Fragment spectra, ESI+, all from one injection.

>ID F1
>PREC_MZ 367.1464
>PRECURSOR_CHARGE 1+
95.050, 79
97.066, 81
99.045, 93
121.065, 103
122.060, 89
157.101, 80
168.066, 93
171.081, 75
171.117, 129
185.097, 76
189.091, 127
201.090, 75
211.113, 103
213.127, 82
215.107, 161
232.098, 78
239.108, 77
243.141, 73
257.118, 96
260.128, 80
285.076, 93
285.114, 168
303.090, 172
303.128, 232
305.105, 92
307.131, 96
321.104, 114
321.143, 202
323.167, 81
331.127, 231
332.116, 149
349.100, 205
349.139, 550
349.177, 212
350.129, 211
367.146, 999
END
Best ion formula, uncertain: C21H20FN2O3+. This scan alone may not settle the call. RT 164 s.
Assigned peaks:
367.146 C21H20FN2O3+ precursor
331.127 C21H16FN2O+ (loss of 2 H2O)
321.104 C19H14FN2O2+ (loss of C2H6O)
305.105 C19H15NO3+•
303.128 C17H18FNO3+•
303.090 C19H13NO3+•
257.118 C16H17O3+ (loss of C5H3FN2)
239.108 C16H15O2+ (loss of C5H5FN2O)
232.098 C13H14NO3+ (loss of C8H6FN)
215.107 C14H15O2+ (loss of C7H5FN2O)
213.127 C15H17O+ (loss of C6H3FN2O2)
211.113 C15H15O+ (loss of C6H5FN2O2)
189.091 C12H13O2+ (loss of C9H7FN2O)
185.097 C13H13O+ (loss of C8H7FN2O2)
171.117 C13H15+ (loss of C8H5FN2O3)
171.081 C12H11O+ (loss of C9H9FN2O2)
168.066 C8H10NO3+ (loss of C13H10FN)
157.101 C12H13+
122.060 C7H8NO+
121.065 C8H9O+
99.045 C5H7O2+
97.066 C6H9O+
95.050 C6H7O+

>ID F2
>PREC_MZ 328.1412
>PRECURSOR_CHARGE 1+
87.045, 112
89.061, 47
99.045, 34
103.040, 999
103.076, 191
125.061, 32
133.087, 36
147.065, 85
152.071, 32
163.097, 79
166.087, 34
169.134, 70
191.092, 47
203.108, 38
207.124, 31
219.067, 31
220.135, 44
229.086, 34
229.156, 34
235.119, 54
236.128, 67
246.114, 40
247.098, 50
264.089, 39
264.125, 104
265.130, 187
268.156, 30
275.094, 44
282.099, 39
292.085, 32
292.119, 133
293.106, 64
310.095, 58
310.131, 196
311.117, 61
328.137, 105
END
Likely formula C15H18O7 ([M+NH4]+, ion C15H22NO7+). RT 165 s.
Assigned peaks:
328.137 C15H22NO7+ precursor
310.131 C15H20NO6+ (loss of H2O)
292.119 C15H18NO5+ (loss of 2 H2O)
275.094 C15H15O5+ (loss of 2 H2O + NH3)
264.125 C14H18NO4+ (loss of CH2O2 + H2O)
247.098 C14H15O4+ (loss of CH7NO3)
235.119 C10H19O6+ (loss of C5H3NO)
220.135 C13H18NO2+ (loss of C2H4O5)
191.092 C8H15O5+ (loss of C7H7NO2)
163.097 C7H15O4+ (loss of C8H7NO3)
147.065 C6H11O4+ (loss of C9H11NO3)
103.076 C5H11O2+
103.040 C4H7O3+
89.061 C4H9O2+
87.045 C4H7O2+

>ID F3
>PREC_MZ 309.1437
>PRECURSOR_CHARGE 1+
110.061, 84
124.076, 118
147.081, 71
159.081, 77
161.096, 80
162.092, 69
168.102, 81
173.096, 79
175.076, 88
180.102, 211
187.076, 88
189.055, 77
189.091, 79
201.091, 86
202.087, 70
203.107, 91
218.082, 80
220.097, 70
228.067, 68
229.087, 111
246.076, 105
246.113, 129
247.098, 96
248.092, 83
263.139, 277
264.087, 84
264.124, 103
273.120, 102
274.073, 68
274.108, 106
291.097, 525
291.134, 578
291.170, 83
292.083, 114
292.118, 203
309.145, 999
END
Best ion formula, uncertain: C15H21N2O5+. This scan alone may not settle the call. RT 166 s.
Assigned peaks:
309.145 C15H21N2O5+ precursor
292.118 C15H18NO5+ (loss of NH3)
274.108 C15H16NO4+ (loss of H2O + NH3)
264.124 C14H18NO4+ (loss of CH3NO)
264.087 C13H14NO5+ (loss of C2H7N)
248.092 C13H14NO4+ (loss of C2H7NO)
247.098 C14H15O4+ (loss of CH6N2O)
246.113 C14H16NO3+ (loss of CH5NO2)
246.076 C13H12NO4+ (loss of C2H9NO)
229.087 C14H13O3+ (loss of CH8N2O2)
228.067 C13H10NO3+ (loss of C2H11NO2)
220.097 C12H14NO3+ (loss of C3H7NO2)
218.082 C12H12NO3+ (loss of C3H9NO2)
203.107 C13H15O2+ (loss of C2H6N2O3)
202.087 C12H12NO2+ (loss of C3H9NO3)
201.091 C13H13O2+ (loss of C2H8N2O3)
189.091 C12H13O2+ (loss of C3H8N2O3)
189.055 C11H9O3+ (loss of C4H12N2O2)
187.076 C12H11O2+ (loss of C3H10N2O3)
180.102 C10H14NO2+ (loss of C5H7NO3)
175.076 C11H11O2+ (loss of C4H10N2O3)
173.096 C12H13O+ (loss of C3H8N2O4)
168.102 C9H14NO2+ (loss of C6H7NO3)
162.092 C10H12NO+ (loss of C5H9NO4)
161.096 C11H13O+ (loss of C4H8N2O4)
159.081 C11H11O+ (loss of C4H10N2O4)
147.081 C10H11O+ (loss of C5H10N2O4)
124.076 C7H10NO+ (loss of C8H11NO4)
110.061 C6H8NO+ (loss of C9H13NO4)

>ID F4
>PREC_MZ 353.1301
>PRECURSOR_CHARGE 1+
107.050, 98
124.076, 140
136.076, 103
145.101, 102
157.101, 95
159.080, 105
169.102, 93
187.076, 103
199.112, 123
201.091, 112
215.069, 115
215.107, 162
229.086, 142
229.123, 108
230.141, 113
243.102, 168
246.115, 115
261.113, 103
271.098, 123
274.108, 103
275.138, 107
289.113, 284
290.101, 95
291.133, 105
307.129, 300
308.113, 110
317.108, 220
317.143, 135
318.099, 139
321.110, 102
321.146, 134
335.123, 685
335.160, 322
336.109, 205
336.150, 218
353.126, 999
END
Likely metal adduct ion. RT 168 s.

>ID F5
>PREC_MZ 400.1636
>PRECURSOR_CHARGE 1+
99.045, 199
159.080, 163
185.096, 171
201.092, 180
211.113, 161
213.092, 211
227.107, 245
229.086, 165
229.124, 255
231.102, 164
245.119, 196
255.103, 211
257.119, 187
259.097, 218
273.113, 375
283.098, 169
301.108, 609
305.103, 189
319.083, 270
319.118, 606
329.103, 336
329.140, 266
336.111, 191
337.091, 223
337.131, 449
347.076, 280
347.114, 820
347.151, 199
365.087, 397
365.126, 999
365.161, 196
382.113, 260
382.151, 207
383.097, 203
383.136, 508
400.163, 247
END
Small ions: 99.045 C5H7O2+. RT 169 s.

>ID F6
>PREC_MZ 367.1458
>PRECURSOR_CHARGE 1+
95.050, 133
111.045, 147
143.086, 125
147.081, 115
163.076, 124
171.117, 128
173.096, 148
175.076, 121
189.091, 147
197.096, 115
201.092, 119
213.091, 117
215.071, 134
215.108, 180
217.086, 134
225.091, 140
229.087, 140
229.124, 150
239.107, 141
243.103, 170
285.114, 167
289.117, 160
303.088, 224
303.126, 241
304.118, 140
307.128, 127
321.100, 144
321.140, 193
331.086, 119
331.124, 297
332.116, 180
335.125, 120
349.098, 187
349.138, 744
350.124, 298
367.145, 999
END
Likely metal adduct ion. RT 171 s.

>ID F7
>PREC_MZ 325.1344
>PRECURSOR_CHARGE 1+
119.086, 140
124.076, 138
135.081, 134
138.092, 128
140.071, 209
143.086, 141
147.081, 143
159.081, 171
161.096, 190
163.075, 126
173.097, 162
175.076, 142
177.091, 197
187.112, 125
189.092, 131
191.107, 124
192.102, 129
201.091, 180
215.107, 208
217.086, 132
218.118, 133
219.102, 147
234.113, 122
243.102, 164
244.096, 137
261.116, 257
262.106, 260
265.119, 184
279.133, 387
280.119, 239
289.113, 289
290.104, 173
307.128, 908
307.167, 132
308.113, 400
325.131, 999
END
Probably not a sample metabolite as such: calcium adduct ion, CaC10H27N3O4S+. RT 172 s.

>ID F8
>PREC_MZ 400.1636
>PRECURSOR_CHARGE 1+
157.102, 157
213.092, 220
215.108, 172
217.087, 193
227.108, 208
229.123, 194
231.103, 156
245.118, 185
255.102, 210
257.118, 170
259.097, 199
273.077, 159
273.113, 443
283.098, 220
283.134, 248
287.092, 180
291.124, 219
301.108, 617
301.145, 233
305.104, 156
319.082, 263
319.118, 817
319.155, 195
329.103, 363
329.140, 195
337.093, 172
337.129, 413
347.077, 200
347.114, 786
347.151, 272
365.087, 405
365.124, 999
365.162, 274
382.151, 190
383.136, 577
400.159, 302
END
Small ions: 157.102 C12H13+. RT 176 s.

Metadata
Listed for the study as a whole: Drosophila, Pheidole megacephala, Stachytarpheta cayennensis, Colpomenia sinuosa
MS platform: Q Exactive
Sample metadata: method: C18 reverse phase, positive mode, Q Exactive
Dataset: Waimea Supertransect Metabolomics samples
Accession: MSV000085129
